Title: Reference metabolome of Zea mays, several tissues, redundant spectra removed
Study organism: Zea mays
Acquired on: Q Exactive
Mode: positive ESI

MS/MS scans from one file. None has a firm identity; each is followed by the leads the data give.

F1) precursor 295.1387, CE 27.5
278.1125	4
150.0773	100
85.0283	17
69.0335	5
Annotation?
Ion C12H23O8+, likely [M+H]+ of C12H22O8; structure open. Some main peaks are unassigned, so the spectrum may be mixed.

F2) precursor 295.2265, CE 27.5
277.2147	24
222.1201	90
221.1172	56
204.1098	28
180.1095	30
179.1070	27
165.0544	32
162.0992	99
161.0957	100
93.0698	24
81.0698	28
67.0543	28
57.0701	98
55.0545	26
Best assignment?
Ion C18H31O3+, likely [M+H]+ of C18H30O3; structure open. (p = 0.70).
Peaks: 179.1070 C11H15O2+; 161.0957 C11H13O+; 93.0698 C7H9+; 81.0698 C6H9+; 67.0543 C5H7+; 57.0701 C4H9+; 55.0545 C4H7+

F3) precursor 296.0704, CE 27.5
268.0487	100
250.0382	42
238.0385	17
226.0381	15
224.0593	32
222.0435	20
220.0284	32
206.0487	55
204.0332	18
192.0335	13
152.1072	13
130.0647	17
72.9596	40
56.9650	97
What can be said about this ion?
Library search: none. Formula: undetermined. Small ions: 152.1072 C9H14NO+, 130.0647 C9H8N+.

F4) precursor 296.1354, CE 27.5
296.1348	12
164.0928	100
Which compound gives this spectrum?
Likely N6,N6-Dimethyladenosine, CN(C)c1ncnc2c1ncn2C1OC(CO)C(O)C1O (C12H17N5O4, [M+H]+). (p = 0.72).
Ranked candidates for C12H17N5O4 [M+H]+: N6,N6-Dimethyladenosine, CN(C)c1ncnc2c1ncn2C1OC(CO)C(O)C1O: 72%; none of these: 28%
Peaks: 296.1348 C12H18N5O4+ precursor; 164.0928 C7H10N5+ (piece *n1cnc2c(N(C)C)ncnc21)

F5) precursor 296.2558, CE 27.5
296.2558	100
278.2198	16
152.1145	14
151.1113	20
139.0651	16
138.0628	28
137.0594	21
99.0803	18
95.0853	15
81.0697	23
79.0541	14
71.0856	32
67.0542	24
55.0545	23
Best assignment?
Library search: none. Formula: undetermined. Small ions: 95.0853 C7H11+, 81.0697 C6H9+, 79.0541 C6H7+, 71.0856 C5H11+, 67.0542 C5H7+, 55.0545 C4H7+.

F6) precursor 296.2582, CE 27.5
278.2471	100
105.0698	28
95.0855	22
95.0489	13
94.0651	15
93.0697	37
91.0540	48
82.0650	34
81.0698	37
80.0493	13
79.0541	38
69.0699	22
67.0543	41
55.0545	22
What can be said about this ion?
Ion C18H34NO2+, likely [M+H]+ of C18H33NO2; structure open. (p = 0.94).
Peaks: 278.2471 C18H32NO+ (loss of H2O); 105.0698 C8H9+; 95.0855 C7H11+; 95.0489 C6H7O+; 94.0651 C6H8N+; 93.0697 C7H9+; 91.0540 C7H7+; 82.0650 C5H8N+; 81.0698 C6H9+; 80.0493 C5H6N+; 79.0541 C6H7+; 69.0699 C5H9+; 67.0543 C5H7+; 55.0545 C4H7+

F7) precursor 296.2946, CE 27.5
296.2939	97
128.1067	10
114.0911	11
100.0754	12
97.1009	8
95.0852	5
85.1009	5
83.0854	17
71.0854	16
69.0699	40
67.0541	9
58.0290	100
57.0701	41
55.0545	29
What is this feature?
A weak lead: FA 18:1 amide of methylamine, C19H37NO, [M+H]+. (p = 0.54).
Peaks: 296.2939 C19H38NO+ precursor; 128.1067 C7H14NO+; 114.0911 C6H12NO+; 100.0754 C5H10NO+; 97.1009 C7H13+; 95.0852 C7H11+; 85.1009 C6H13+; 83.0854 C6H11+; 71.0854 C5H11+; 69.0699 C5H9+; 67.0541 C5H7+; 58.0290 C2H4NO+; 57.0701 C4H9+; 55.0545 C4H7+

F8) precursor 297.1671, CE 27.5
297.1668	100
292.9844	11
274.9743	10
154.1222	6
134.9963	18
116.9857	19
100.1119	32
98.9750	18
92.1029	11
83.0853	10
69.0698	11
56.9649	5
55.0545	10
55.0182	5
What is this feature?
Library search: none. Formula: undetermined. Small ions: 154.1222 C9H16NO+, 100.1119 C6H14N+, 83.0853 C6H11+, 69.0698 C5H9+, 55.0545 C4H7+, 55.0182 C3H3O+.

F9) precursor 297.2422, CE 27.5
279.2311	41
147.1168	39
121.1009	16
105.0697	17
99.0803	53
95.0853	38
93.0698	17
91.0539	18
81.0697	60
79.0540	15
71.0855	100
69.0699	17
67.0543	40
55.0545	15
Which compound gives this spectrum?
A weak lead: FA 18:2;O, C18H32O3, [M+H]+. (p = 0.60).
Peaks: 279.2311 C18H31O2+ (loss of H2O); 147.1168 C11H15+; 121.1009 C9H13+; 105.0697 C8H9+; 99.0803 C6H11O+; 95.0853 C7H11+; 93.0698 C7H9+; 91.0539 C7H7+; 81.0697 C6H9+; 79.0540 C6H7+; 71.0855 C5H11+; 69.0699 C5H9+; 67.0543 C5H7+; 55.0545 C4H7+

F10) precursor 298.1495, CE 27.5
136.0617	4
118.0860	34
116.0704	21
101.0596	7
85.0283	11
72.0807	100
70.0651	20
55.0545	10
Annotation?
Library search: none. Ranked ion formulas (unconfirmed): C11H24NO8+, score 0.81. If C11H24NO8+: peaks explained: 101.0596 C5H9O2+, 85.0283 C4H5O2+, 55.0545 C4H7+. Precursor loses C6H12O6 to 118.0860.

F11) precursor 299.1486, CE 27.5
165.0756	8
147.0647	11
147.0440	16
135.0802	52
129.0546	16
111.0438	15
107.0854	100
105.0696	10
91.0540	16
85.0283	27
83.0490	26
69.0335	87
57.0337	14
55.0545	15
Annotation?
Ion C15H23O6+, likely [M+H]+ of C15H22O6; structure open. (p = 0.86).
Peaks: 165.0756 C6H13O5+; 147.0647 C6H11O4+; 147.0440 C9H7O2+; 135.0802 C9H11O+; 129.0546 C6H9O3+; 111.0438 C6H7O2+; 107.0854 C8H11+; 105.0696 C8H9+; 91.0540 C7H7+; 85.0283 C4H5O2+; 83.0490 C5H7O+; 69.0335 C4H5O+; 57.0337 C3H5O+; 55.0545 C4H7+

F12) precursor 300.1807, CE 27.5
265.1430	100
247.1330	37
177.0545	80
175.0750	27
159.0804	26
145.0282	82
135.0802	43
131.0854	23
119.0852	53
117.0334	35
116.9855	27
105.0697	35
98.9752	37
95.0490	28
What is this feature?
Best ion formula, uncertain: C15H26NO5+. (p = 0.84).
Ranked candidates for C15H22O5 [M+NH4]+: artemisinin, CC1CCC2C(C)C(=O)OC3OC4(C)CCC1C32OO4: 22%; C=C1C(O)OC2OC3(C)CCC4C(C)CCC1C24OO3: 6%; none of these: 72%
Peaks: 265.1430 C15H21O4+ (loss of H2O + NH3); 247.1330 C15H19O3+ (loss of 2 H2O + NH3); 159.0804 C11H11O+; 145.0282 C9H5O2+; 135.0802 C9H11O+; 131.0854 C10H11+; 119.0852 C9H11+; 117.0334 C8H5O+; 105.0697 C8H9+; 95.0490 C6H7O+

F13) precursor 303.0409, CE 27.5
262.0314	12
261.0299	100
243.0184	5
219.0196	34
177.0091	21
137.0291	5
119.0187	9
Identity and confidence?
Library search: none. Ranked ion formulas (unconfirmed): C12H12N2NaO4S+, score 0.24. Precursor loses C2H2O to 261.0299.

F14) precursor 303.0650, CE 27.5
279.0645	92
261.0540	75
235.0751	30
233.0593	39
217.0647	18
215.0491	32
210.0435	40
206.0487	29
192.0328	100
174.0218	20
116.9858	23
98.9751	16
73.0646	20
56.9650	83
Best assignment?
Probably not a sample metabolite as such: calcium adduct ion, CaC13H15N2O4+. (p = 0.72)

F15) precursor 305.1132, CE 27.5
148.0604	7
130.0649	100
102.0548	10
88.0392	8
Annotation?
Tentatively Indole-3-acetyl-L-glutamic acid, O=C(O)CCC(NC(=O)Cc1c[nH]c2ccccc12)C(=O)O (C15H16N2O5, [M+H]+). (p = 0.59).
Ranked candidates for C15H16N2O5 [M+H]+: Indole-3-acetyl-L-glutamic acid, O=C(O)CCC(NC(=O)Cc1c[nH]c2ccccc12)C(=O)O: 59%; 4-amino-5-[2-(1H-indol-2-yl)acetyl]oxy-5-oxopentanoic acid, NC(CCC(=O)O)C(=O)OC(=O)Cc1cc2ccccc2[nH]1: 6%; O=C(O)CC(NC(=O)Cc1c[nH]c2ccccc12)C(=O)CO: 4%; none of these: 31%
Peaks: 148.0604 C5H10NO4+; 130.0649 C9H8N+; 102.0548 C4H8NO2+; 88.0392 C3H6NO2+

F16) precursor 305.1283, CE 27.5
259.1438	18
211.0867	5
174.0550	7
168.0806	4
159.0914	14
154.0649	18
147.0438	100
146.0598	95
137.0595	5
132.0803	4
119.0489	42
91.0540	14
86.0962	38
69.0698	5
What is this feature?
The ion is C19H17N2O2+. Class: Indoles and derivatives. (p = 1.00).
Ranked candidates for C19H18N2O3 [M+H-H2O]+: N-(p-Coumaroyl) serotonin, O=C(C=Cc1ccc(O)cc1)NCCc1c[nH]c2ccc(O)cc12: 30%; none of these: 70%
Peaks: 211.0867 C13H11N2O+ (loss of C6H6O); 174.0550 C10H8NO2+; 168.0806 C12H10N+; 159.0914 C10H11N2+; 154.0649 C11H8N+; 147.0438 C9H7O2+; 146.0598 C9H8NO+; 137.0595 C8H9O2+; 132.0803 C9H10N+; 119.0489 C8H7O+; 91.0540 C7H7+; 69.0698 C5H9+

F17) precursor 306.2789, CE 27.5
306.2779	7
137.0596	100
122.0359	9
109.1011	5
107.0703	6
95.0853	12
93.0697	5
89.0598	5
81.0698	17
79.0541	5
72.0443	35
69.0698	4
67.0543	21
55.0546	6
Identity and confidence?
The ion is C20H36NO+. Some main peaks are unassigned, so the spectrum may be mixed.

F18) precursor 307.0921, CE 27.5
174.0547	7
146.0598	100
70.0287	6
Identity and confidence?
Tentatively 2-oxindole-3-acetyl-aspartic acid, O=C(O)CC(NC(=O)CC1C(=O)Nc2ccccc21)C(=O)O (C14H14N2O6, [M+H]+). (p = 0.67).
Ranked candidates for C14H14N2O6 [M+H]+: 2-oxindole-3-acetyl-aspartic acid, O=C(O)CC(NC(=O)CC1C(=O)Nc2ccccc21)C(=O)O: 67%; none of these: 33%
Peaks: 174.0547 C10H8NO2+; 146.0598 C9H8NO+; 70.0287 C3H4NO+

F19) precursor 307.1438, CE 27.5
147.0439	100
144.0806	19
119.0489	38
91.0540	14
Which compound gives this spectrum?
Tentatively O=C(C=Cc1ccc(O)cc1)NCCc1c[nH]c2ccccc12 (C19H18N2O2, [M+H]+). (p = 0.57).
Ranked candidates for C19H18N2O2 [M+H]+: O=C(C=Cc1ccc(O)cc1)NCCc1c[nH]c2ccccc12: 57%; O=C(C=Cc1ccc(O)cc1)NCCc1cc2ccccc2[nH]1: 3%; none of these: 40%
Peaks: 147.0439 C9H7O2+; 144.0806 C10H10N+; 119.0489 C8H7O+; 91.0540 C7H7+

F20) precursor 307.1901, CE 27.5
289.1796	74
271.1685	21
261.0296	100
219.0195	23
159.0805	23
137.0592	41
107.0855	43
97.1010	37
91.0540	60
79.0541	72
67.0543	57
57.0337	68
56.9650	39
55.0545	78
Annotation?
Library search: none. Formula: undetermined. Precursor loses H2O to 289.1796, 2 H2O to 271.1685. Small ions: 107.0855 C8H11+, 97.1010 C7H13+, 91.0540 C7H7+, 79.0541 C6H7+, 67.0543 C5H7+, 57.0337 C3H5O+, 55.0545 C4H7+.

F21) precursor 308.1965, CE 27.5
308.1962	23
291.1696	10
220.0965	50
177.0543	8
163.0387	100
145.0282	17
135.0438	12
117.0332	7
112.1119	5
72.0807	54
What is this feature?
Tentatively N-caffeoylspermidine, NCCCCNCCCNC(=O)C=Cc1ccc(O)c(O)c1 (C16H25N3O3, [M+H]+). (p = 0.52).
Ranked candidates for C16H25N3O3 [M+H]+: N-caffeoylspermidine, NCCCCNCCCNC(=O)C=Cc1ccc(O)c(O)c1: 52%; NCCCNCCCCNC(=O)C=Cc1ccc(O)c(O)c1 (in silico): 4%; none of these: 44%
Peaks: 308.1962 C16H26N3O3+ precursor; 291.1696 C16H23N2O3+ (loss of NH3); 220.0965 C12H14NO3+ (loss of C4H12N2); 177.0543 C10H9O3+; 163.0387 C9H7O3+; 145.0282 C9H5O2+; 135.0438 C8H7O2+; 117.0332 C8H5O+; 112.1119 C7H14N+; 72.0807 C4H10N+

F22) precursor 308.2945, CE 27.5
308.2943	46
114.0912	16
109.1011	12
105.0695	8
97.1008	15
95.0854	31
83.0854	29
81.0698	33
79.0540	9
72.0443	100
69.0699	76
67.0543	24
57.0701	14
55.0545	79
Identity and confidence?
A weak lead: FA 18:2 amide of dimethylamine, C20H37NO, [M+H]+. (p = 0.63).
Peaks: 308.2943 C20H38NO+ precursor; 114.0912 C6H12NO+; 109.1011 C8H13+; 105.0695 C8H9+; 97.1008 C7H13+; 95.0854 C7H11+; 83.0854 C6H11+; 81.0698 C6H9+; 79.0540 C6H7+; 72.0443 C3H6NO+; 69.0699 C5H9+; 67.0543 C5H7+; 57.0701 C4H9+; 55.0545 C4H7+

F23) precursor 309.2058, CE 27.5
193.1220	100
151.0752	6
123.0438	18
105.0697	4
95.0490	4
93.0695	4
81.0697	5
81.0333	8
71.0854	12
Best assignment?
A weak lead: FA 18:4;O2, C18H28O4, [M+H]+. (p = 0.65).
Peaks: 193.1220 C12H17O2+; 151.0752 C9H11O2+; 123.0438 C7H7O2+; 105.0697 C8H9+; 95.0490 C6H7O+; 93.0695 C7H9+; 81.0697 C6H9+; 81.0333 C5H5O+; 71.0854 C5H11+

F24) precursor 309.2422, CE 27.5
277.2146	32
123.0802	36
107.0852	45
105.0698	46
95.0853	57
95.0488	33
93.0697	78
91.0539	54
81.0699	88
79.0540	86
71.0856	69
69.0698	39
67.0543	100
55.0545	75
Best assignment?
A weak lead: FA 18:3;O methyl ester, C19H32O3, [M+H]+. (p = 0.62).
Peaks: 123.0802 C8H11O+; 107.0852 C8H11+; 105.0698 C8H9+; 95.0853 C7H11+; 95.0488 C6H7O+; 93.0697 C7H9+; 91.0539 C7H7+; 81.0699 C6H9+; 79.0540 C6H7+; 71.0856 C5H11+; 69.0698 C5H9+; 67.0543 C5H7+; 55.0545 C4H7+

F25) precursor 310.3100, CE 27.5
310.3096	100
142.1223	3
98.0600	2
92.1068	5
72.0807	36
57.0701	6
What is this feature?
Likely 1-Hexadecanoylpyrrolidine, CCCCCCCCCCCCCCCC(=O)N1CCCC1 or a close isomer (C20H39NO, [M+H]+). Class: Pyrrolidines. (p = 0.74).
Ranked candidates for C20H39NO [M+H]+: 1-Hexadecanoylpyrrolidine, CCCCCCCCCCCCCCCC(=O)N1CCCC1: 74%; none of these: 26%
Peaks: 310.3096 C20H40NO+ precursor; 142.1223 C8H16NO+; 98.0600 C5H8NO+; 72.0807 C4H10N+; 57.0701 C4H9+

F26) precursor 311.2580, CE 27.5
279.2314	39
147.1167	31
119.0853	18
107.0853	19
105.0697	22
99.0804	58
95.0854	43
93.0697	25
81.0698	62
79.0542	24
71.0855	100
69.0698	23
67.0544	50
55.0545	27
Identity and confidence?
A weak lead: FA 18:2;O methyl ester, C19H34O3, [M+H]+. (p = 0.65).
Peaks: 279.2314 C18H31O2+ (loss of CH4O); 147.1167 C11H15+; 119.0853 C9H11+; 107.0853 C8H11+; 105.0697 C8H9+; 99.0804 C6H11O+; 95.0854 C7H11+; 93.0697 C7H9+; 81.0698 C6H9+; 79.0542 C6H7+; 71.0855 C5H11+; 69.0698 C5H9+; 67.0544 C5H7+; 55.0545 C4H7+

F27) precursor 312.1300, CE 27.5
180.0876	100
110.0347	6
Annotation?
Likely N2,N2-Dimethylguanosine, CN(C)c1nc2c(ncn2C2OC(CO)C(O)C2O)c(=O)[nH]1 (C12H17N5O5, [M+H]+). Class: Purine nucleosides. (p = 0.87).
Ranked candidates for C12H17N5O5 [M+H]+: N2,N2-Dimethylguanosine, CN(C)c1nc2c(ncn2C2OC(CO)C(O)C2O)c(=O)[nH]1: 87%; none of these: 13%
Peaks: 180.0876 C7H10N5O+ (piece *n1cnc2c(=O)[nH]c(N(C)C)nc21); 110.0347 C4H4N3O+

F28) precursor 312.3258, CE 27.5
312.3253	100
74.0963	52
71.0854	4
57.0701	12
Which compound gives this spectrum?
Tentatively N,N-diethylhexadecanamide, CCCCCCCCCCCCCCCC(=O)N(CC)CC or a related isomer (C20H41NO, [M+H]+). (p = 0.69).
Ranked candidates for C20H41NO [M+H]+: N,N-diethylhexadecanamide, CCCCCCCCCCCCCCCC(=O)N(CC)CC: 69%; none of these: 31%
Peaks: 312.3253 C20H42NO+ precursor; 74.0963 C4H12N+; 71.0854 C5H11+; 57.0701 C4H9+

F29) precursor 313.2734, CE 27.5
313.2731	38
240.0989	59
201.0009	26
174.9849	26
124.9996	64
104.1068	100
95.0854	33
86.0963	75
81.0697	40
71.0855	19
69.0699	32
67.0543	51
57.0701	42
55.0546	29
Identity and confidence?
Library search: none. Formula: undetermined. Small ions: 104.1068 C5H14NO+, 95.0854 C7H11+, 86.0963 C5H12N+, 81.0697 C6H9+, 71.0855 C5H11+, 69.0699 C5H9+, 67.0543 C5H7+, 57.0701 C4H9+, 55.0546 C4H7+.
